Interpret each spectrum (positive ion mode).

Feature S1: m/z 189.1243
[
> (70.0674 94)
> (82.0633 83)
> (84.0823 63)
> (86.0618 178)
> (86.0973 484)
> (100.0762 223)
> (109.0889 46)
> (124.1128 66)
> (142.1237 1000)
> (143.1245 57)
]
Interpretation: The ion is C8H17N2O3+. A better scan would help confirm this. tR 27 s.

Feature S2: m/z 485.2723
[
> (72.0822 64)
> (84.0454 71) [C4H6NO+]
> (84.0826 63)
> (127.0396 73) [C6H7O3+]
> (129.0663 254) [C5H9N2O2+]
> (129.1026 242) [C6H13N2O+]
> (130.0867 210) [C6H12NO2+]
> (144.0673 48)
> (145.0512 57)
> (147.1139 412) [C6H15N2O2+]
> (167.0814 51) [C8H11N2O2+]
> (183.1130 34) [C9H15N2O2+]
> (187.1075 57)
> (195.0775 83) [C9H11N2O3+]
> (212.1031 212) [C9H14N3O3+]
> (213.1115 36) [C7H13N6O2+]
> (228.1708 31) [C11H22N3O2+]
> (240.0988 480) [C10H14N3O4+]
> (241.1034 71)
> (246.1826 245) [C11H24N3O3+]
> (247.1857 44)
> (294.1424 39) [C9H20N5O6+]
> (311.1723 43) [C14H23N4O4+]
> (339.1682 32) [C15H23N4O5+]
> (357.2147 59) [C16H29N4O5+]
> (369.1756 32)
> (468.2422 33)
> (485.2722 1000) [precursor]
]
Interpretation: C21H37N6O7+; most likely C21H36N6O7 as [M+H]+. No structure assigned. Likely class: Polypeptides. tR 28 s.
Ranked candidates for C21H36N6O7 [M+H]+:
CC(C)C(NC(=O)C(CCC(N)=O)NC(=O)C1CCC(=O)N1)C(=O)NC(CCCCN)C(=O)O (in silico) 0.16
none of these 0.84

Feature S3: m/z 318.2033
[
> (70.0665 73)
> (72.0818 300) [C4H10N+]
> (84.0447 107) [C4H6NO+]
> (86.0976 1000) [C5H12N+]
> (116.0714 141) [C5H10NO2+]
> (120.0823 125)
> (128.1084 111) [C7H14NO+]
> (135.0934 74)
> (138.0921 119) [C8H12NO+]
> (143.1163 81)
> (163.0398 142) [C9H7O3+]
> (166.0855 79)
> (171.1145 77) [C8H15N2O2+]
> (173.1274 211)
> (183.1145 226) [C9H15N2O2+]
> (185.1653 536) [C10H21N2O+]
> (187.0721 84) [C7H11N2O4+]
> (191.1196 118) [C11H15N2O+]
> (201.1244 246) [C9H17N2O3+]
> (203.1072 99) [C13H15O2+]
> (205.1180 75) [C8H17N2O4+]
> (209.1274 95)
> (215.1399 201) [C10H19N2O3+]
> (219.1350 189) [C9H19N2O4+ (loss of C5H9NO)]
> (239.1387 110) [C12H19N2O3+ (loss of C2H9NO2)]
> (257.1052 99)
> (281.1524 122)
> (299.1611 123)
]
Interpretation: Tentative composition C14H28N3O5+. tR 37 s.
Ranked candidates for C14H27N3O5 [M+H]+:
Leu-Val-Ser, CC(C)CC(N)C(=O)NC(C(=O)NC(CO)C(=O)O)C(C)C 0.14
Val-Leu-Ser, CC(C)CC(NC(=O)C(N)C(C)C)C(=O)NC(CO)C(=O)O 0.07
Leu-Ser-Val, CC(C)CC(N)C(=O)NC(CO)C(=O)NC(C(=O)O)C(C)C 0.06
Val-Ile-Ser, CCC(C)C(NC(=O)C(N)C(C)C)C(=O)NC(CO)C(=O)O 0.06
Ser-Ile-Val, CCC(C)C(NC(=O)C(N)CO)C(=O)NC(C(=O)O)C(C)C 0.04
none of these 0.63

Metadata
Source given for the study: food metagenome
Mass spectrometer: maXis
Study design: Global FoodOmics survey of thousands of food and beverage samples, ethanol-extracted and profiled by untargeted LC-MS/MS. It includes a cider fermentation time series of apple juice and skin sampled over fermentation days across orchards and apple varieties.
This injection: material: beverage; method: C18 reverse phase, positive ESI, maXis Impact HD; extract: ethanol-water
Study: GFOP - Food - Plate1-26;28
